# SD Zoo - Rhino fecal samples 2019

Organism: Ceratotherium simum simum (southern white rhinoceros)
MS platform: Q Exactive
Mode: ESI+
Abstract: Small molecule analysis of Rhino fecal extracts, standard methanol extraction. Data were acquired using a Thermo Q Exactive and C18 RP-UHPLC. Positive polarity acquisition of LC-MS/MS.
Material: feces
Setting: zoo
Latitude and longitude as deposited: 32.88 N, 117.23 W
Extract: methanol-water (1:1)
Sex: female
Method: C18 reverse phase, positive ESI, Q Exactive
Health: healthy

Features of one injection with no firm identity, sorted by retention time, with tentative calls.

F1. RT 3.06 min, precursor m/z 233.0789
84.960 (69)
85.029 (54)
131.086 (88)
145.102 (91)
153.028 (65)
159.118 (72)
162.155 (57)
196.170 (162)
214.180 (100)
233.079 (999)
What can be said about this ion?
The ion is C11H14NaO4+. Another ion of the same compound would help confirm this.

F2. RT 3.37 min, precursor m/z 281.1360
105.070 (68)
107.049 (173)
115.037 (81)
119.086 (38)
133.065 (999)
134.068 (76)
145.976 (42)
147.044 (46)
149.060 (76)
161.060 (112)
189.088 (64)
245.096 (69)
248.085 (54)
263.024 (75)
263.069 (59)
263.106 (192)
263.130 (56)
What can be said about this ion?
Ion formula probably C13H22NaO5+. Another ion of the same compound would help confirm this.

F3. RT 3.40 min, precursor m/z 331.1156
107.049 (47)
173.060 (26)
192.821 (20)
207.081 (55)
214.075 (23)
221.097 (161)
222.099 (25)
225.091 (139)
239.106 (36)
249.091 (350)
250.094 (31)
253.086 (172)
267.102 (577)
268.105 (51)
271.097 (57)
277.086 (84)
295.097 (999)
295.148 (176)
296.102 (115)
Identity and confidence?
Ion formula probably C16H20NaO6+. Another ion of the same compound would help confirm this.

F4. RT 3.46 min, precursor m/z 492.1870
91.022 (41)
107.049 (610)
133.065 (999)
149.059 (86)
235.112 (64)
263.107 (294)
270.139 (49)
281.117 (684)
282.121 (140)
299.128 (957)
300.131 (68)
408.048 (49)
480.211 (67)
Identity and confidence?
Fragments: 299.128 C18H19O4+, 281.117 C18H17O3+, 133.065 C9H9O+. Tentatively Enterolactone 3''-glucuronide, O=C1OCC(Cc2cccc(OC3OC(C(=O)O)C(O)C(O)C3O)c2)C1Cc1cccc(O)c1 or a related isomer (C24H26O10, [M+NH4]+). Likely class: Lignan glycosides.
Candidates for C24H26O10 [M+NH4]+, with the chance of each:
0.26 Enterolactone 3''-glucuronide, O=C1OCC(Cc2cccc(OC3OC(C(=O)O)C(O)C(O)C3O)c2)C1Cc1cccc(O)c1
0.24 Enterolactone 3'-glucuronide, O=C1OCC(Cc2cccc(O)c2)C1Cc1cccc(OC2OC(C(=O)O)C(O)C(O)C2O)c1
0.50 none of these

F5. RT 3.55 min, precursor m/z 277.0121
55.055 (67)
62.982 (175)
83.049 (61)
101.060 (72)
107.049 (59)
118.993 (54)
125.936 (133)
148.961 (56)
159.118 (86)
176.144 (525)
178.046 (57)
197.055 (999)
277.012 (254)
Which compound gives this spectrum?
Losses from the precursor: SO3 to 197.055. By mass alone: 107.049 C7H7O+, 101.060 C5H9O2+, 83.049 C5H7O+. No confident formula. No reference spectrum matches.

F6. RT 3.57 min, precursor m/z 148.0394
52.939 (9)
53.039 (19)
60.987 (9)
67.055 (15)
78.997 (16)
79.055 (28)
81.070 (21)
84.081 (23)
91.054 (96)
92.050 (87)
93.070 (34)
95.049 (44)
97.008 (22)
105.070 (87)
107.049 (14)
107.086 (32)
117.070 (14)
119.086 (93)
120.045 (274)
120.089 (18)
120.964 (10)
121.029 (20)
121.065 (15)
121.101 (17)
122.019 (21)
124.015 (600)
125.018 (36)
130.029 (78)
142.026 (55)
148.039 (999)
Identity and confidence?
Losses from the precursor: H2O to 130.029, CO to 120.045. Fragments: 120.045 C7H6NO+, 92.050 C6H6N+. C8H6NO2+; most likely C8H5NO2 as [M+H]+. No structure assigned.

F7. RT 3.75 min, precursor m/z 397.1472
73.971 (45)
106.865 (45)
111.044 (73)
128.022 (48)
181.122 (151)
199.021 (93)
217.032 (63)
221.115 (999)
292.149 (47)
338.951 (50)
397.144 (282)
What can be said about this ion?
Losses from the precursor: C6H8O6 to 221.115. Fragments: 221.115 C11H18NaO3+, 199.021 C6H8NaO6+, 181.122 C11H17O2+, 111.044 C6H7O2+. Ion formula probably C17H26NaO9+.

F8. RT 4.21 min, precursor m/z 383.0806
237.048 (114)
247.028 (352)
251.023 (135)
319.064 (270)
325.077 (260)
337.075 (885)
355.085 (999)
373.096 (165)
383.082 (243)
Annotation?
Losses from the precursor: CO to 355.085, CH2O2 to 337.075, CH2O2 + H2O to 319.064. No confident formula. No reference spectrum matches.
